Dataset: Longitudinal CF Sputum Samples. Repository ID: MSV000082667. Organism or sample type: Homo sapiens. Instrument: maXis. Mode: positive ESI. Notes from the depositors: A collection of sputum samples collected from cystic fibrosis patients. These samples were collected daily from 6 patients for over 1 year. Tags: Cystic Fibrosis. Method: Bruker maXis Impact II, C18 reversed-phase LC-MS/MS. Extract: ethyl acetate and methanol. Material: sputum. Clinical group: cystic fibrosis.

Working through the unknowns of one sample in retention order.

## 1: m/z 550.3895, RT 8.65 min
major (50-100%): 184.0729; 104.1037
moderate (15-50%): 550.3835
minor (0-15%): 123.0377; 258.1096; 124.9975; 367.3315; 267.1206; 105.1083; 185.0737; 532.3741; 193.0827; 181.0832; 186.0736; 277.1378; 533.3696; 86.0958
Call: Likely the lipid LPC 20:1 (C28H56NO7P, [M+H]+). This scan alone may not settle the call. Estimated probability 0.84.
Fragment ions: 550.3835: C28H57NO7P+ (precursor) | 258.1096: C8H21NO6P+ | 184.0729: C5H15NO4P+

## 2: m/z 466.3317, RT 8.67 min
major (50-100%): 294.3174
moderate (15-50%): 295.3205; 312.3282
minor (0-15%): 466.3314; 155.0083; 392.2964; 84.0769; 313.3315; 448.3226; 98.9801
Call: Best ion formula, uncertain: C23H49NO6P+. This ion alone may not settle the call.

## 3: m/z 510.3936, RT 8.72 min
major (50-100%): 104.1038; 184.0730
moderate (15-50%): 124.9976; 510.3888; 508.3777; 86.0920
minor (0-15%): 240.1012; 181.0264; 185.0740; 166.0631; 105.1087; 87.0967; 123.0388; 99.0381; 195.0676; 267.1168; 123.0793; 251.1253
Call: Composition C26H57NO6P+; not identified further. This scan alone may not settle the call.

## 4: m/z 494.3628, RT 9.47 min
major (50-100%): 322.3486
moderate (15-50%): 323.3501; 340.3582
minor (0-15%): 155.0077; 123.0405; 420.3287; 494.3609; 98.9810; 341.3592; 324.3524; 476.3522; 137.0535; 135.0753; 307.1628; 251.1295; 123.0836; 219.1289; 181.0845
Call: Best ion formula, uncertain: C27H53KNO4+. This ion alone may not settle the call.

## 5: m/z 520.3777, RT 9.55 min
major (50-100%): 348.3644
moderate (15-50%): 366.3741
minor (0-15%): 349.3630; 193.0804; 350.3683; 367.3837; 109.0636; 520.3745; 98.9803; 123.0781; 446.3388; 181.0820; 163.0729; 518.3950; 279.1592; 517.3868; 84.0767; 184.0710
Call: Composition C27H55NO6P+; not identified further. This scan alone may not settle the call.

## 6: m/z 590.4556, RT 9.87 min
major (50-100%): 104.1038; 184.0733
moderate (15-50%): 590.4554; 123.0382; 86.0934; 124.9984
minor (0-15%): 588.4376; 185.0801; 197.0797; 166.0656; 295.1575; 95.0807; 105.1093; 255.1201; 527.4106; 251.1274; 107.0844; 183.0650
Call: Composition C32H65NO6P+; not identified further. This scan alone may not settle the call.

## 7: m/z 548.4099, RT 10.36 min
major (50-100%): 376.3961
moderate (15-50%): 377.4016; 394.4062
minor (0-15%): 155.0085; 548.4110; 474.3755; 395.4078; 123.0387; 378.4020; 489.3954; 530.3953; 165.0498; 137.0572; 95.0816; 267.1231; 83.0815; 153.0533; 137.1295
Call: Best ion formula, uncertain: C29H59NO6P+. This scan alone may not settle the call.

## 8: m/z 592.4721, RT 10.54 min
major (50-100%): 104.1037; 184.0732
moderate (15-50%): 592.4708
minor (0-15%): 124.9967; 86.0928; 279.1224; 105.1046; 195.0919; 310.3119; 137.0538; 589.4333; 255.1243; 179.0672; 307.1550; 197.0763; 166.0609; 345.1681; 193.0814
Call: Composition C32H67NO6P+; not identified further. This scan alone may not settle the call.

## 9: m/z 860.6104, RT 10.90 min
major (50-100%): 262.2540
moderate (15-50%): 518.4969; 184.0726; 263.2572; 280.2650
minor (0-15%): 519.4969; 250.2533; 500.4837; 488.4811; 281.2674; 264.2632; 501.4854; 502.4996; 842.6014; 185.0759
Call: Composition C46H86NO13+; not identified further. This scan alone may not settle the call.

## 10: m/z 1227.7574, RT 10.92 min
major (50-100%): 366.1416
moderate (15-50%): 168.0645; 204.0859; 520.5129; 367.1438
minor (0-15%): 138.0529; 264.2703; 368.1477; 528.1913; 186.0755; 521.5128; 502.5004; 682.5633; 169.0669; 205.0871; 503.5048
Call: [M+H]+ of C60H110N2O23; a weak lead is CCCCCCCCCCCCCC=CC(O)C(COC1OC(CO)C(OC2OC(CO)C(OC3OC(CO)C(O)C(O)C3NC(C)=O)C(OC3OC(CO)C(O)C(O)C3O)C2O)C(O)C1O)NC(=O)CCCCCCCCCCCCCCC or something close to it. Estimated probability 0.52.
Fragment ions: 366.1416: C17H22N2O7+• | 204.0859: C8H14NO5+ | 186.0755: C8H12NO4+ | 168.0645: C8H10NO3+

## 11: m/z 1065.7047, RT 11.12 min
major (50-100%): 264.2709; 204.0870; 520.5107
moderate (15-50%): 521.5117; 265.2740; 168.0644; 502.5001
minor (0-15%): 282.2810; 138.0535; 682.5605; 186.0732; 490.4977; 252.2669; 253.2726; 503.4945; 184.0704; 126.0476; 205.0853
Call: Best ion formula, uncertain: C54H101N2O18+. This spectrum alone may not be enough to confirm it.

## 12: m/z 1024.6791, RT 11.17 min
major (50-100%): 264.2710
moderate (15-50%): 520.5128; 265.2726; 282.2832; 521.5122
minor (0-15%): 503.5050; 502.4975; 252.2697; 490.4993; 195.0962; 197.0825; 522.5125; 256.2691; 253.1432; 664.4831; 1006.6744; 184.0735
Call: Composition C52H98NO18+; not identified further. This scan alone may not settle the call.

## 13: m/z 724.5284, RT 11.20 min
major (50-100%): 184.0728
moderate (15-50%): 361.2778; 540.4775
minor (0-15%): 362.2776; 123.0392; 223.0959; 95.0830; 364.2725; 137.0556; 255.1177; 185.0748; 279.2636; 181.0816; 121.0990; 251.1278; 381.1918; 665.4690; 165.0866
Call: Composition C41H75NO7P+; not identified further. This scan alone may not settle the call. Estimated probability 0.93.
Fragment ions: 540.4775: C36H62NO2+ | 251.1278: C14H19O4+ | 223.0959: C12H15O4+ | 184.0728: C5H15NO4P+

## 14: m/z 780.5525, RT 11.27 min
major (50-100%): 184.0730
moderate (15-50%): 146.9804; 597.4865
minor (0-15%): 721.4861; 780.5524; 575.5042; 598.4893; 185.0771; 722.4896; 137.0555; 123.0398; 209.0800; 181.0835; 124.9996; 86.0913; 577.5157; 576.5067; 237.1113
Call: Best ion formula, uncertain: C42H80NNaO8P+. Estimated probability 0.62.

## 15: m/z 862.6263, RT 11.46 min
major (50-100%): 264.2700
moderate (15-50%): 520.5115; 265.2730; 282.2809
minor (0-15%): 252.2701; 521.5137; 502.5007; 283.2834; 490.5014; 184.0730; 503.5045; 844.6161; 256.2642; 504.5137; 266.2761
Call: Composition C46H88NO13+; not identified further. This scan alone may not settle the call.

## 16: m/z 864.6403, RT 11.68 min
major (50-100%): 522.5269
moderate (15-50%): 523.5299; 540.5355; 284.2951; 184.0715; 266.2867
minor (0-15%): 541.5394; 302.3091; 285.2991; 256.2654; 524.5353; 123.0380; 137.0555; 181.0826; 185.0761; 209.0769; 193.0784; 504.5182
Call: Composition C46H90NO13+; not identified further. This scan alone may not settle the call.

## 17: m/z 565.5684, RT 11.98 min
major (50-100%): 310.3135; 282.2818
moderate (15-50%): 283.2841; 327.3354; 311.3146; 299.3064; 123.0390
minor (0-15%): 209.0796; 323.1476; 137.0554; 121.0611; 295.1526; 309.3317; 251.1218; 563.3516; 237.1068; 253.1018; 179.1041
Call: Best ion formula, uncertain: C36H73N2O2+.

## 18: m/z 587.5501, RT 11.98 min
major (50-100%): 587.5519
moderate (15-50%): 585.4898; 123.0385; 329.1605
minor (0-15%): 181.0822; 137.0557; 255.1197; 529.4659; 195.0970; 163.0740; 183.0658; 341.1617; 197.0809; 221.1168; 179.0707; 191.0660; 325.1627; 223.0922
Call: No confident formula. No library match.

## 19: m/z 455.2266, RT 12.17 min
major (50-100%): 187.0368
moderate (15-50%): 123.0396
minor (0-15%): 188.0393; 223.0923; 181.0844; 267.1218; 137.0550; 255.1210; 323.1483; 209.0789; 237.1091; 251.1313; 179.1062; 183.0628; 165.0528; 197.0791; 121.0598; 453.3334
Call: Ion C21H36NaO9+, likely [M+Na]+ of C21H36O9; structure open. This scan alone may not settle the call. Estimated probability 0.78.
Fragment ions: 267.1218: C14H19O5+ | 237.1091: C11H18NaO4+ | 209.0789: C9H14NaO4+ | 183.0628: C7H12NaO4+ | 179.1062: C11H15O2+ | 165.0528: C7H10NaO3+

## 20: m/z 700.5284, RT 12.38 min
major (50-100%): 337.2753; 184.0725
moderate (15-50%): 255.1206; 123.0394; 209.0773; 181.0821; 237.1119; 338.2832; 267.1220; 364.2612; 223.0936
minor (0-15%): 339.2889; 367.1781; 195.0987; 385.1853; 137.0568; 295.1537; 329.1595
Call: Best ion formula, uncertain: C39H75NO7P+. This scan alone may not settle the call.

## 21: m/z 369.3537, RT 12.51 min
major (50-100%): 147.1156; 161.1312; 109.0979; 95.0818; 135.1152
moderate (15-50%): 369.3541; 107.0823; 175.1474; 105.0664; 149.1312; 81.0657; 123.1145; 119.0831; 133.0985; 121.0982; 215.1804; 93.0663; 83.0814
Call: Composition C27H45+; not identified further. This scan alone may not settle the call. Much of the strong signal is not assigned to this ion.

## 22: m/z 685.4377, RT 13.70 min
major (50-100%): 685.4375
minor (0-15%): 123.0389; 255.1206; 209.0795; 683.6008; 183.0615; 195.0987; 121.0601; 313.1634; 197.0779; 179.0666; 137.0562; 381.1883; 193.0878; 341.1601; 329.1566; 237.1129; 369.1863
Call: Composition C42H63NaO4P+; not identified further. This ion alone may not settle the call.

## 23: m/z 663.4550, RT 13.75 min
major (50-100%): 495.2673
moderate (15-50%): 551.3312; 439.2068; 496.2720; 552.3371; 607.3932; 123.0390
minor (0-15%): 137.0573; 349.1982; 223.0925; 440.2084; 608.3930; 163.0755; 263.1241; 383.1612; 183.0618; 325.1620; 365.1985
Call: Composition C42H64O4P+; not identified further. This scan alone may not settle the call.

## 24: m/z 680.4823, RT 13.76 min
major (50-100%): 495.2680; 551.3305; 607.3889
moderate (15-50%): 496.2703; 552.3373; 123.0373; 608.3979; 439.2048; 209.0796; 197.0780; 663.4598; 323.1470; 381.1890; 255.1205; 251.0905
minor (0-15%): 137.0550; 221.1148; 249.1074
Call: Best ion formula, uncertain: C42H67NO4P+. This scan alone may not settle the call.
